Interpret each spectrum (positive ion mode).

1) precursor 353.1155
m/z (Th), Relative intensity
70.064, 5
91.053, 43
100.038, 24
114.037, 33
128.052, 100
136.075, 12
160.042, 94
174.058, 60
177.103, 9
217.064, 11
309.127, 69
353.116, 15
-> Likely Benzylpenicilloic acid, CC1(C)SC(C(NC(=O)Cc2ccccc2)C(=O)O)NC1C(=O)O (C16H20N2O5S, [M+H]+). Class: Carboxylic acids and derivatives. Estimated probability 0.70. Elutes at 172 s.
Chance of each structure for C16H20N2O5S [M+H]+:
Benzylpenicilloic acid, CC1(C)SC(C(NC(=O)Cc2ccccc2)C(=O)O)NC1C(=O)O 70%
CC1(C)C(C(=O)O)N2C(=O)C(NC(=O)Cc3ccccc3)C2[SH]1O 7%
something else 23%
Assigned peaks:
91.053 C7H7+ benzyl/tropylium
100.038 C4H6NO2+
114.037 C5H8NS+
128.052 C6H10NS+
136.075 C8H10NO+ (*NC(=O)Cc1ccccc1)
160.042 C6H10NO2S+ (*C1NC(C(=O)O)C(C)(C)S1)
174.058 C7H12NO2S+
353.116 precursor

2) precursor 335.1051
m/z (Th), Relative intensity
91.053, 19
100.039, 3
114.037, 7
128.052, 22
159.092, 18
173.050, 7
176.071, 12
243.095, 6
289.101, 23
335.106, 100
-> The ion is C16H19N2O4S+. Class: Peptidomimetics. Estimated probability 1.00. Elutes at 167 s.
Assigned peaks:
91.053 C7H7+
100.039 C4H6NO2+
114.037 C5H8NS+
128.052 C6H10NS+
159.092 C10H11N2+
335.106 precursor

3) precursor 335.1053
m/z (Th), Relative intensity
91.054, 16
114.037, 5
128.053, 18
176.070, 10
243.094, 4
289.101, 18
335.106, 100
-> Likely Penicillin G, CC1(C)SC2C(NC(=O)Cc3ccccc3)C(=O)N2C1C(=O)O or a close isomer (C16H18N2O4S, [M+H]+). Class: Peptidomimetics. Estimated probability 0.79. Elutes at 136 s.
Chance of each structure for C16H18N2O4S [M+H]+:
benzylpenillic acid, CC1(C)SC2C(C(=O)O)N=C(Cc3ccccc3)N2C1C(=O)O 30%
Penicillin G, CC1(C)SC2C(NC(=O)Cc3ccccc3)C(=O)N2C1C(=O)O 28%
benzylpenicillenic acid, CC(C)(S)C(NC=C1N=C(Cc2ccccc2)OC1=O)C(=O)O 13%
CC1(C)SC(C2N=C(Cc3ccccc3)OC2=O)NC1C(=O)O 3%
something else 26%
Assigned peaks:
91.054 C7H7+
114.037 C5H8NS+
128.053 C6H10NS+
176.070 C10H10NO2+
243.094 C14H15N2S+ (C2H4O4 lost)
335.106 precursor

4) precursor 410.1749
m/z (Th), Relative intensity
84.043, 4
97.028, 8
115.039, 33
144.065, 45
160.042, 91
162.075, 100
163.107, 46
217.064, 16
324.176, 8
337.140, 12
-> Probably not a sample metabolite as such: magnesium adduct ion, MgC17H31O8Na+. Estimated probability 0.53. Elutes at 138 s.

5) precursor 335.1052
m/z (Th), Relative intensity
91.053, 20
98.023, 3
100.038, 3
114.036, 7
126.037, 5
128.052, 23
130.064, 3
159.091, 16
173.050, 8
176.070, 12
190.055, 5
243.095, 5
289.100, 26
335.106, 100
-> The ion is C16H19N2O4S+. Class: Peptidomimetics. Estimated probability 1.00. Elutes at 184 s.
Assigned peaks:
91.053 C7H7+
98.023 C4H4NO2+
100.038 C4H6NO2+
114.036 C5H8NS+
126.037 C6H8NS+
128.052 C6H10NS+
130.064 C9H8N+
159.091 C10H11N2+
176.070 C10H10NO2+
190.055 C10H10N2S+•
335.106 precursor

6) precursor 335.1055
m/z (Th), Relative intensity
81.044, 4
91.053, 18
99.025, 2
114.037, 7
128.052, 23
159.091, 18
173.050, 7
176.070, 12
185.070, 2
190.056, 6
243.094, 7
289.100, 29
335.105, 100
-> The ion is C16H19N2O4S+. Class: Peptidomimetics. Estimated probability 1.00. Elutes at 182 s.
Assigned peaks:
81.044 C4H5N2+
91.053 C7H7+
99.025 C5H7S+
114.037 C5H8NS+
128.052 C6H10NS+
159.091 C10H11N2+
176.070 C10H10NO2+
185.070 C11H9N2O+
243.094 C14H15N2S+ (C2H4O4 lost)
335.105 precursor

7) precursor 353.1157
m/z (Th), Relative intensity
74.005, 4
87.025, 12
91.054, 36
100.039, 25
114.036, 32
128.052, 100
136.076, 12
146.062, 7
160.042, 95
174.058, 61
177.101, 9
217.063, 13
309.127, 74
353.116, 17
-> Likely Benzylpenicilloic acid, CC1(C)SC(C(NC(=O)Cc2ccccc2)C(=O)O)NC1C(=O)O (C16H20N2O5S, [M+H]+). Class: Carboxylic acids and derivatives. Estimated probability 0.70. Elutes at 174 s.
Chance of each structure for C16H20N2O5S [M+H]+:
Benzylpenicilloic acid, CC1(C)SC(C(NC(=O)Cc2ccccc2)C(=O)O)NC1C(=O)O 70%
CC1(C)C(C(=O)O)N2C(=O)C(NC(=O)Cc3ccccc3)C2[SH]1O 7%
something else 23%
Assigned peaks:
74.005 C2H4NS+
87.025 C4H7S+
91.054 C7H7+ benzyl/tropylium
100.039 C4H6NO2+
114.036 C5H8NS+
128.052 C6H10NS+
136.076 C8H10NO+ (*NC(=O)Cc1ccccc1)
146.062 C6H12NOS+
160.042 C6H10NO2S+ (*C1NC(C(=O)O)C(C)(C)S1)
174.058 C7H12NO2S+
177.101 C10H13N2O+
217.063 C8H13N2O3S+
353.116 precursor

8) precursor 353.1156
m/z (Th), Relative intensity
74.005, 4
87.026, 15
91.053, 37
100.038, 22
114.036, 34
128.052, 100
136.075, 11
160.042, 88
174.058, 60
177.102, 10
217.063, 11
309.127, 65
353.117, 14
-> Likely Benzylpenicilloic acid, CC1(C)SC(C(NC(=O)Cc2ccccc2)C(=O)O)NC1C(=O)O (C16H20N2O5S, [M+H]+). Class: Carboxylic acids and derivatives. Estimated probability 0.70. Elutes at 157 s.
Chance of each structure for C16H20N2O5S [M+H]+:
Benzylpenicilloic acid, CC1(C)SC(C(NC(=O)Cc2ccccc2)C(=O)O)NC1C(=O)O 70%
CC1(C)C(C(=O)O)N2C(=O)C(NC(=O)Cc3ccccc3)C2[SH]1O 7%
something else 23%
Assigned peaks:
87.026 C4H7S+
91.053 C7H7+ benzyl/tropylium
100.038 C4H6NO2+
114.036 C5H8NS+
128.052 C6H10NS+
136.075 C8H10NO+ (*NC(=O)Cc1ccccc1)
160.042 C6H10NO2S+ (*C1NC(C(=O)O)C(C)(C)S1)
174.058 C7H12NO2S+
177.102 C10H13N2O+
217.063 C8H13N2O3S+
353.117 precursor

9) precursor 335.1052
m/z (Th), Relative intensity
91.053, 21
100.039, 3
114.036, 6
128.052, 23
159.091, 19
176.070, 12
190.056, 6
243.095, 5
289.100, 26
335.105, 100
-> The ion is C16H19N2O4S+. Class: Peptidomimetics. Estimated probability 1.00. Elutes at 168 s.
Assigned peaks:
91.053 C7H7+
100.039 C4H6NO2+
114.036 C5H8NS+
128.052 C6H10NS+
159.091 C10H11N2+
176.070 C10H10NO2+
335.105 precursor

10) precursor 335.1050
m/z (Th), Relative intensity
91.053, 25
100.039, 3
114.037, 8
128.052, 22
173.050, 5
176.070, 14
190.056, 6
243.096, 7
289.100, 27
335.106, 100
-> The ion is C16H19N2O4S+. Class: Peptidomimetics. Estimated probability 1.00. Elutes at 152 s.
Assigned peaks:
91.053 C7H7+
100.039 C4H6NO2+
114.037 C5H8NS+
128.052 C6H10NS+
176.070 C10H10NO2+
335.106 precursor

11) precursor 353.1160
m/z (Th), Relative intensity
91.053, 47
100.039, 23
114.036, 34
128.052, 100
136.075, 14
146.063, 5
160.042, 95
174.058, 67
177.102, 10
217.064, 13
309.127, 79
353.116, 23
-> Likely Benzylpenicilloic acid, CC1(C)SC(C(NC(=O)Cc2ccccc2)C(=O)O)NC1C(=O)O (C16H20N2O5S, [M+H]+). Class: Carboxylic acids and derivatives. Estimated probability 0.70. Elutes at 128 s.
Chance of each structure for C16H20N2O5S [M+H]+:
Benzylpenicilloic acid, CC1(C)SC(C(NC(=O)Cc2ccccc2)C(=O)O)NC1C(=O)O 70%
CC1(C)C(C(=O)O)N2C(=O)C(NC(=O)Cc3ccccc3)C2[SH]1O 7%
something else 23%
Assigned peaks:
91.053 C7H7+ benzyl/tropylium
100.039 C4H6NO2+
114.036 C5H8NS+
128.052 C6H10NS+
136.075 C8H10NO+ (*NC(=O)Cc1ccccc1)
146.063 C6H12NOS+
160.042 C6H10NO2S+ (*C1NC(C(=O)O)C(C)(C)S1)
174.058 C7H12NO2S+
353.116 precursor

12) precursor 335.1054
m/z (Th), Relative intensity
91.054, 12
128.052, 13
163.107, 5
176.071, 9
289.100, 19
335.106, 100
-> The ion is C16H19N2O4S+. Elutes at 125 s.

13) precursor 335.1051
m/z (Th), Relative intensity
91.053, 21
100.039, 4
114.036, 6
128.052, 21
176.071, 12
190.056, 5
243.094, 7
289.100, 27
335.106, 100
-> Likely Penicillin G, CC1(C)SC2C(NC(=O)Cc3ccccc3)C(=O)N2C1C(=O)O or a close isomer (C16H18N2O4S, [M+H]+). Class: Peptidomimetics. Estimated probability 0.80. Elutes at 150 s.
Chance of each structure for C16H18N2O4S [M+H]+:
benzylpenillic acid, CC1(C)SC2C(C(=O)O)N=C(Cc3ccccc3)N2C1C(=O)O 30%
Penicillin G, CC1(C)SC2C(NC(=O)Cc3ccccc3)C(=O)N2C1C(=O)O 28%
benzylpenicillenic acid, CC(C)(S)C(NC=C1N=C(Cc2ccccc2)OC1=O)C(=O)O 13%
CC1(C)SC(C2N=C(Cc3ccccc3)OC2=O)NC1C(=O)O 3%
something else 26%
Assigned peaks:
91.053 C7H7+
100.039 C4H6NO2+
114.036 C5H8NS+
128.052 C6H10NS+
243.094 C14H15N2S+ (C2H4O4 lost)
289.100 C15H17N2O2S+ (CH2O2 lost)
335.106 precursor

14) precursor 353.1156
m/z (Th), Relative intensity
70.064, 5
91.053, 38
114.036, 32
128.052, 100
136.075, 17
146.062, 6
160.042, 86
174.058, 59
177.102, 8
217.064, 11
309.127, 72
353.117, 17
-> Tentatively Benzylpenicilloic acid, CC1(C)SC(C(NC(=O)Cc2ccccc2)C(=O)O)NC1C(=O)O (C16H20N2O5S, [M+H]+). Class: Carboxylic acids and derivatives. Estimated probability 0.70. Elutes at 160 s.
Chance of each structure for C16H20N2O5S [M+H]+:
Benzylpenicilloic acid, CC1(C)SC(C(NC(=O)Cc2ccccc2)C(=O)O)NC1C(=O)O 70%
CC1(C)C(C(=O)O)N2C(=O)C(NC(=O)Cc3ccccc3)C2[SH]1O 7%
something else 23%
Assigned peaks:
91.053 C7H7+
114.036 C5H8NS+
128.052 C6H10NS+
136.075 C8H10NO+
146.062 C6H12NOS+
160.042 C6H10NO2S+
174.058 C7H12NO2S+
177.102 C10H13N2O+
353.117 precursor

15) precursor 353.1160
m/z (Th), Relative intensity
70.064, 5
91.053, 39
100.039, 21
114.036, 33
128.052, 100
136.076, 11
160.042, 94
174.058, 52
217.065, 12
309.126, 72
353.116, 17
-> Tentatively Benzylpenicilloic acid, CC1(C)SC(C(NC(=O)Cc2ccccc2)C(=O)O)NC1C(=O)O (C16H20N2O5S, [M+H]+). Class: Carboxylic acids and derivatives. Estimated probability 0.70. Elutes at 145 s.
Chance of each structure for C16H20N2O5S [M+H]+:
Benzylpenicilloic acid, CC1(C)SC(C(NC(=O)Cc2ccccc2)C(=O)O)NC1C(=O)O 70%
CC1(C)C(C(=O)O)N2C(=O)C(NC(=O)Cc3ccccc3)C2[SH]1O 7%
something else 23%
Assigned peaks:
70.064 C4H8N+
91.053 C7H7+
100.039 C4H6NO2+
114.036 C5H8NS+
128.052 C6H10NS+
136.076 C8H10NO+
160.042 C6H10NO2S+
174.058 C7H12NO2S+
353.116 precursor

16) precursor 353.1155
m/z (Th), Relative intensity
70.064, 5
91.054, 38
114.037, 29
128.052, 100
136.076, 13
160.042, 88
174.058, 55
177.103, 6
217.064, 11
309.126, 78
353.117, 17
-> Tentatively Benzylpenicilloic acid, CC1(C)SC(C(NC(=O)Cc2ccccc2)C(=O)O)NC1C(=O)O (C16H20N2O5S, [M+H]+). Class: Carboxylic acids and derivatives. Estimated probability 0.70. Elutes at 146 s.
Chance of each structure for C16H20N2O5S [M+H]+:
Benzylpenicilloic acid, CC1(C)SC(C(NC(=O)Cc2ccccc2)C(=O)O)NC1C(=O)O 70%
CC1(C)C(C(=O)O)N2C(=O)C(NC(=O)Cc3ccccc3)C2[SH]1O 7%
something else 23%
Assigned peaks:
70.064 C4H8N+
91.054 C7H7+
114.037 C5H8NS+
128.052 C6H10NS+
136.076 C8H10NO+
160.042 C6H10NO2S+
174.058 C7H12NO2S+
217.064 C8H13N2O3S+
353.117 precursor

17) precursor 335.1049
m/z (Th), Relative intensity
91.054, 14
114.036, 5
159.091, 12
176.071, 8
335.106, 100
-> [M+H]+ of C16H18N2O4S; a weak lead is Penicillin G, CC1(C)SC2C(NC(=O)Cc3ccccc3)C(=O)N2C1C(=O)O or something close to it. Estimated probability 0.58. Elutes at 139 s.
Chance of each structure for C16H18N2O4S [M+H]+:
Penicillin G, CC1(C)SC2C(NC(=O)Cc3ccccc3)C(=O)N2C1C(=O)O 58%
benzylpenillic acid, CC1(C)SC2C(C(=O)O)N=C(Cc3ccccc3)N2C1C(=O)O 22%
CC1(C)SC(C2N=C(Cc3ccccc3)OC2=O)NC1C(=O)O 5%
something else 15%
Assigned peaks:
91.054 C7H7+
114.036 C5H8NS+
159.091 C10H11N2+
335.106 precursor

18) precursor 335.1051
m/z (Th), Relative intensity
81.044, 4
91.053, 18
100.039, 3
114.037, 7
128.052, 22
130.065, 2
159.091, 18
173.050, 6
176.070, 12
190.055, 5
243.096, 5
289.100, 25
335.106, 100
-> The ion is C16H19N2O4S+. Class: Peptidomimetics. Estimated probability 1.00. Elutes at 181 s.
Assigned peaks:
81.044 C4H5N2+
91.053 C7H7+
100.039 C4H6NO2+
114.037 C5H8NS+
128.052 C6H10NS+
130.065 C9H8N+
159.091 C10H11N2+
176.070 C10H10NO2+
190.055 C10H10N2S+•
335.106 precursor

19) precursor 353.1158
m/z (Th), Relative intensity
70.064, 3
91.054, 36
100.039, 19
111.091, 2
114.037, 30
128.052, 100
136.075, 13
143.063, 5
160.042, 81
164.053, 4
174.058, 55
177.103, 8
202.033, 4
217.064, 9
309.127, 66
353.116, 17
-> Likely Benzylpenicilloic acid, CC1(C)SC(C(NC(=O)Cc2ccccc2)C(=O)O)NC1C(=O)O (C16H20N2O5S, [M+H]+). Class: Carboxylic acids and derivatives. Estimated probability 0.70. Elutes at 175 s.
Chance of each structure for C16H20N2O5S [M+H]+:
Benzylpenicilloic acid, CC1(C)SC(C(NC(=O)Cc2ccccc2)C(=O)O)NC1C(=O)O 70%
CC1(C)C(C(=O)O)N2C(=O)C(NC(=O)Cc3ccccc3)C2[SH]1O 7%
something else 23%
Assigned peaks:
91.054 C7H7+ benzyl/tropylium
100.039 C4H6NO2+
114.037 C5H8NS+
128.052 C6H10NS+
136.075 C8H10NO+ (*NC(=O)Cc1ccccc1)
143.063 C6H11N2S+
160.042 C6H10NO2S+ (*C1NC(C(=O)O)C(C)(C)S1)
174.058 C7H12NO2S+
353.116 precursor

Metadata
Source: Mus musculus
Acquired on: impact II
Preparation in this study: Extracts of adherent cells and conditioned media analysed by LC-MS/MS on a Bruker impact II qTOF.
Sample metadata: material: cells; treatment: exposed to B. thailandensis; time: 3 h post exposure; strain: LA-4
Dataset: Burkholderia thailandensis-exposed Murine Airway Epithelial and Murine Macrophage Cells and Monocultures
